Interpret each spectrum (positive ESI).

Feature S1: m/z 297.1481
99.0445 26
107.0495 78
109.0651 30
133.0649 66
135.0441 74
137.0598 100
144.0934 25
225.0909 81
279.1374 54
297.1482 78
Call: Ion formula C19H21O3+; adduct and structure open. A better scan would help confirm this. Confidence 0.94. RT = 200 s.
Fragment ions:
99.0445 = C5H7O2+
107.0495 = C7H7O+
109.0651 = C7H9O+
133.0649 = C9H9O+
135.0441 = C8H7O2+
137.0598 = C8H9O2+
144.0934 = C11H12+•
225.0909 = C15H13O2+
279.1374 = C19H19O2+
297.1482 = C19H21O3+ precursor

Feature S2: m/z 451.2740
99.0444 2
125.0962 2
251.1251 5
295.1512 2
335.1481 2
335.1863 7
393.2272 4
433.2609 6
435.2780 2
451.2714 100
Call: Small ions: 125.0962 C8H13O+, 99.0444 C5H7O2+. No formula scored well. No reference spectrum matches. RT = 200 s

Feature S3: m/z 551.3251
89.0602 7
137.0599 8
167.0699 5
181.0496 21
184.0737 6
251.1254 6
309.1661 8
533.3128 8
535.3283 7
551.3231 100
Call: Precursor loses H2O to 533.3128. Small ions: 89.0602 C4H9O2+. No formula scored well. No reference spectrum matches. RT = 201 s

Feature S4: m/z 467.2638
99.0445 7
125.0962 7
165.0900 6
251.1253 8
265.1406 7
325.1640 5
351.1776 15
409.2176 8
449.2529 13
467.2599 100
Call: Ion C23H40NaO8+, likely [M+Na]+ of C23H40O8; structure open. A better scan would help confirm this. Confidence 0.73. RT = 201 s.
Fragment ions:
99.0445 = C5H7O2+
125.0962 = C8H13O+
251.1253 = C12H20NaO4+
265.1406 = C13H22NaO4+
351.1776 = C17H28NaO6+
449.2529 = C23H38NaO7+
467.2599 = C23H40NaO8+ precursor

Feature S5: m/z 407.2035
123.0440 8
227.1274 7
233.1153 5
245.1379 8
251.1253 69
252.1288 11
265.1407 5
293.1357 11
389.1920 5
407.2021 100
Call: Ion C20H32NaO7+, likely [M+Na]+ of C20H32O7; structure open. A better scan would help confirm this. Confidence 0.81. RT = 202 s.
Fragment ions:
123.0440 = C7H7O2+
227.1274 = C12H19O4+
233.1153 = C12H18NaO3+
245.1379 = C12H21O5+
251.1253 = C12H20NaO4+
265.1407 = C13H22NaO4+
293.1357 = C14H22NaO5+
389.1920 = C20H30NaO6+
407.2021 = C20H32NaO7+ precursor

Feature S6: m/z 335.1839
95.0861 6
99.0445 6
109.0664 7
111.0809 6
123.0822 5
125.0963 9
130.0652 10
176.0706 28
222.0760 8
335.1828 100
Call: Tentative composition C17H28NaO5+. A better scan would help confirm this. RT = 202 s

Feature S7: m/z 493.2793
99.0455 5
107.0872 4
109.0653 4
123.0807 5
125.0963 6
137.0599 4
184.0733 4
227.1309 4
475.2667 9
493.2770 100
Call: Small ions: 125.0963 C8H13O+, 123.0807 C8H11O+, 109.0653 C7H9O+. No formula scored well. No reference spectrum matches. RT = 202 s

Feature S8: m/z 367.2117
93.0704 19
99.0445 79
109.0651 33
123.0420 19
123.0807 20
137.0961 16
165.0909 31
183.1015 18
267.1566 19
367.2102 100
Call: Ion formula C20H31O6+; adduct and structure open. A better scan would help confirm this. Confidence 0.91. RT = 203 s.
Fragment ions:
93.0704 = C7H9+
99.0445 = C5H7O2+
109.0651 = C7H9O+
123.0807 = C8H11O+
137.0961 = C9H13O+
165.0909 = C10H13O2+
183.1015 = C10H15O3+
367.2102 = C20H31O6+ precursor

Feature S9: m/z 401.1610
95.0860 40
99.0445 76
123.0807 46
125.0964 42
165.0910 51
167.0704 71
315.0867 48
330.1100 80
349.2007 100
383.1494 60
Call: Tentative composition C22H25O7+. Confidence 0.57. RT = 203 s.
Fragment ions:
95.0860 = C7H11+
99.0445 = C5H7O2+
123.0807 = C8H11O+
125.0964 = C8H13O+
165.0910 = C10H13O2+
167.0704 = C9H11O3+
315.0867 = C17H15O6+
330.1100 = C18H18O6+•
383.1494 = C22H23O6+

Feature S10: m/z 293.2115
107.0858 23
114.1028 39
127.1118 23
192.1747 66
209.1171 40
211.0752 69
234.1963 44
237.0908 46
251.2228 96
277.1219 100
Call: Ion formula C18H29O3+; adduct and structure open. A better scan would help confirm this. RT = 205 s

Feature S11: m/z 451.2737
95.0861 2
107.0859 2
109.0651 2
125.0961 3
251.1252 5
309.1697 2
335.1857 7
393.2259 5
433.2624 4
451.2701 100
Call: Precursor loses H2O to 433.2624. Small ions: 125.0961 C8H13O+, 109.0651 C7H9O+, 107.0859 C8H11+, 95.0861 C7H11+. No formula scored well. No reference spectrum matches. RT = 206 s

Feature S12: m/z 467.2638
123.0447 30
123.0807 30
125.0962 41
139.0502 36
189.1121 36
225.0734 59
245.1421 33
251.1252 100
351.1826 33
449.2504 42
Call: Small ions: 139.0502 C6H7N2O2+, 125.0962 C8H13O+, 123.0807 C8H11O+, 123.0447 C7H7O2+. No formula scored well. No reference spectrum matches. RT = 207 s

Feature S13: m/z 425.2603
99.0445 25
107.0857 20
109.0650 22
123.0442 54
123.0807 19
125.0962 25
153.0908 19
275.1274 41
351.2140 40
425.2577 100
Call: Small ions: 125.0962 C8H13O+, 123.0807 C8H11O+, 123.0442 C7H7O2+, 109.0650 C7H9O+, 107.0857 C8H11+, 99.0445 C5H7O2+. No formula scored well. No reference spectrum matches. RT = 207 s

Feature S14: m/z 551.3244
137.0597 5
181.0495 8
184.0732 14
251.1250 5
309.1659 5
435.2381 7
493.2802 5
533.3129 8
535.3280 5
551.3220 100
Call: Precursor loses H2O to 533.3129. No formula scored well. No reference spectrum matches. RT = 207 s

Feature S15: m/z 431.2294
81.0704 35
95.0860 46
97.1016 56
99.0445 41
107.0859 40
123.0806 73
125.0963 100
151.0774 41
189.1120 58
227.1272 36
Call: Tentative composition C21H35O9+. A better scan would help confirm this. Confidence 0.79. RT = 208 s.
Fragment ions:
81.0704 = C6H9+
95.0860 = C7H11+
97.1016 = C7H13+
99.0445 = C5H7O2+
107.0859 = C8H11+
123.0806 = C8H11O+
125.0963 = C8H13O+
189.1120 = C9H17O4+
227.1272 = C12H19O4+

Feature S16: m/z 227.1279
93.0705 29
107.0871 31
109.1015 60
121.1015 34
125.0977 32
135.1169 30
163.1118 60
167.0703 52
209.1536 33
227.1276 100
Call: Ion C12H19O4+, likely [M+H]+ of C12H18O4; structure open. Confidence 0.77. RT = 208 s.
Fragment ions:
93.0705 = C7H9+
109.1015 = C8H13+
121.1015 = C9H13+
135.1169 = C10H15+
163.1118 = C11H15O+
167.0703 = C9H11O3+
227.1276 = C12H19O4+ precursor

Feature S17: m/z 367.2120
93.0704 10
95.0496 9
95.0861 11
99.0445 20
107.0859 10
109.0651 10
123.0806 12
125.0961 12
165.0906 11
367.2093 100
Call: Tentative formulas, best first: C20H31O6+ (score 0.70, explains 91%). If C20H31O6+: peaks explained: 165.0906 C10H13O2+, 125.0961 C8H13O+, 123.0806 C8H11O+, 109.0651 C7H9O+, 107.0859 C8H11+, 99.0445 C5H7O2+, 95.0861 C7H11+, 95.0496 C6H7O+, 93.0704 C7H9+. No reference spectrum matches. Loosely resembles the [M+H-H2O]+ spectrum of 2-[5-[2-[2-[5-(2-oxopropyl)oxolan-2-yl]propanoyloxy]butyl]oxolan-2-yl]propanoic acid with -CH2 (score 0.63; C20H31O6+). RT = 209 s

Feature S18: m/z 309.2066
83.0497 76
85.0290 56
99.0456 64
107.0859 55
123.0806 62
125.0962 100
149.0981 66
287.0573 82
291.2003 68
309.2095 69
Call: Small ions: 125.0962 C8H13O+, 123.0806 C8H11O+, 107.0859 C8H11+, 85.0290 C4H5O2+, 83.0497 C5H7O+. No formula scored well. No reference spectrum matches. RT = 210 s

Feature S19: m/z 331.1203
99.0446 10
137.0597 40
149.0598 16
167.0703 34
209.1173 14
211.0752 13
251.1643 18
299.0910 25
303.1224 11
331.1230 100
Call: Precursor loses SO3 to 251.1643. Small ions: 99.0446 C5H7O2+. No formula scored well. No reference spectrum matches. RT = 211 s

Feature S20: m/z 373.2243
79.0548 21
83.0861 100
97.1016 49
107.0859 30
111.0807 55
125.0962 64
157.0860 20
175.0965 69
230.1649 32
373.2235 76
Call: Tentative composition C19H33O7+. A better scan would help confirm this. Confidence 0.53. RT = 212 s.
Fragment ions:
79.0548 = C6H7+
83.0861 = C6H11+
97.1016 = C7H13+
107.0859 = C8H11+
111.0807 = C7H11O+
125.0962 = C8H13O+
157.0860 = C8H13O3+
175.0965 = C8H15O4+
373.2235 = C19H33O7+ precursor

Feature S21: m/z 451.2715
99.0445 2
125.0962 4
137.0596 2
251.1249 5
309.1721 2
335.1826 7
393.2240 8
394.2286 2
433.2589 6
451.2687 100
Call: Small ions: 125.0962 C8H13O+, 99.0445 C5H7O2+. No formula scored well. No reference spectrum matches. RT = 212 s

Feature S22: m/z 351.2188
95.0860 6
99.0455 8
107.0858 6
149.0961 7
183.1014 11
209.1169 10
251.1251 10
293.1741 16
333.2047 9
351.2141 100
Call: Small ions: 107.0858 C8H11+, 95.0860 C7H11+. No formula scored well. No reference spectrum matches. RT = 212 s

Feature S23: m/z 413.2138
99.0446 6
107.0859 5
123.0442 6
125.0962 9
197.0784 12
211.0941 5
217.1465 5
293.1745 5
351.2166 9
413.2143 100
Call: Ion C19H34NaO8+, likely [M+Na]+ of C19H34O8; structure open. This ion alone may not settle the call. Confidence 0.89. RT = 212 s.
Fragment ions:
99.0446 = C5H7O2+
107.0859 = C8H11+
123.0442 = C7H7O2+
125.0962 = C8H13O+
197.0784 = C8H14NaO4+
211.0941 = C9H16NaO4+
293.1745 = C17H25O4+
413.2143 = C19H34NaO8+ precursor

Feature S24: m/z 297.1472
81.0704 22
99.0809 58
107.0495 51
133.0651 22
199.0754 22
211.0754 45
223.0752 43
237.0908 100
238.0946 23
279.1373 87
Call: Precursor loses H2O to 279.1373. Tentative formulas, best first: C19H21O3+ (score 0.85, explains 88%). If C19H21O3+: fragment formulas: 279.1373 C19H19O2+, 237.0908 C16H13O2+, 223.0752 C15H11O2+, 211.0754 C14H11O2+, 199.0754 C13H11O2+, 133.0651 C9H9O+, 107.0495 C7H7O+, 99.0809 C6H11O+, 81.0704 C6H9+. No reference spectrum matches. RT = 213 s

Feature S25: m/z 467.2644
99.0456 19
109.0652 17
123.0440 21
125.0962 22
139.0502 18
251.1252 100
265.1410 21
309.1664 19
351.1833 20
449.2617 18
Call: Small ions: 139.0502 C6H7N2O2+, 125.0962 C8H13O+, 109.0652 C7H9O+. No formula scored well. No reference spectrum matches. RT = 213 s

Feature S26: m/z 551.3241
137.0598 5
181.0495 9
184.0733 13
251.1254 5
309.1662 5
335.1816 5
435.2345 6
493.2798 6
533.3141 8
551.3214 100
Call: Precursor loses H2O to 533.3141. No formula scored well. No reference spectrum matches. RT = 213 s

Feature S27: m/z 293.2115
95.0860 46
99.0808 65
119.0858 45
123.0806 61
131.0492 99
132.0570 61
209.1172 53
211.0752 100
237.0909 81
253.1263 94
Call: Ion C18H29O3+, likely [M+H]+ of C18H28O3; structure open. Confidence 0.71. RT = 214 s.
Fragment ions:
95.0860 = C7H11+
99.0808 = C6H11O+
119.0858 = C9H11+
123.0806 = C8H11O+
131.0492 = C9H7O+
132.0570 = C9H8O+•
209.1172 = C12H17O3+

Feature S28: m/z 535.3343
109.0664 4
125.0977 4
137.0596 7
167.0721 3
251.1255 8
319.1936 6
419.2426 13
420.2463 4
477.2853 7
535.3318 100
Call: No formula scored well. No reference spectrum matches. RT = 216 s

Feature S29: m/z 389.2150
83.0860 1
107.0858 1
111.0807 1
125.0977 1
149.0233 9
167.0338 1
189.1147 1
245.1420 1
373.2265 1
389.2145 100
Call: Ion C15H29N6O6+, likely [M+H]+ of C15H28N6O6; structure open. A better scan would help confirm this. Confidence 0.81. RT = 218 s.
Fragment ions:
83.0860 = C6H11+
107.0858 = C8H11+
111.0807 = C7H11O+
149.0233 = C8H5O3+
167.0338 = C8H7O4+
389.2145 = C15H29N6O6+ precursor
Possible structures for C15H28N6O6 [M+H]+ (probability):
COCN(COC)c1nc(N(COC)COC)nc(N2COC(C)OC2)n1: 0.09
COCN(COC)c1nc(N(COC)COC)nc(N(COC)C(C)=O)n1 (in silico): 0.03
none of these: 0.88

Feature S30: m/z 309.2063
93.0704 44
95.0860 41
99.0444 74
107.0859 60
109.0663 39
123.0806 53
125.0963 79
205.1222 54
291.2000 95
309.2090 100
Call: Small ions: 125.0963 C8H13O+, 123.0806 C8H11O+, 107.0859 C8H11+, 99.0444 C5H7O2+, 95.0860 C7H11+, 93.0704 C7H9+. No formula scored well. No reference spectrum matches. RT = 222 s

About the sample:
Listed for the study as a whole: Homo sapiens, environmental samples
Acquired on: Orbitrap (Q-Exactive)
Preparation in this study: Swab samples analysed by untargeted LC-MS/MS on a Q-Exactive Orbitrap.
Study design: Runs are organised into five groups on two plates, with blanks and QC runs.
Material: swab
Repository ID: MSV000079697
